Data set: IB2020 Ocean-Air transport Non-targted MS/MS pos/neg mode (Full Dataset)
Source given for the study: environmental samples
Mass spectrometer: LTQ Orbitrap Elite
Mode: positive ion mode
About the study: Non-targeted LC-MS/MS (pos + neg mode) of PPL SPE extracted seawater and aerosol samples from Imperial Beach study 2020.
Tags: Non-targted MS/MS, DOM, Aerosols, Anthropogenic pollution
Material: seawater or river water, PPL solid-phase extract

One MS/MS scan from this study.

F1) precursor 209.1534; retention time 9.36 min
135.0802:1[C9H11O+ (loss of C4H10O)] 135.1163:1[C10H15+ (loss of C3H6O2)] 149.0957:1[C10H13O+ (loss of C3H8O)] 149.1316:1[C11H17+ (loss of C2H4O2)] 153.0904:1[C9H13O2+ (loss of C4H8)] 167.0846:1 181.1004:1 194.1078:1 209.1536:100[C13H21O2+ (precursor)]
Identity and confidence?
Ion C13H21O2+, likely [M+H]+ of C13H20O2; structure open.
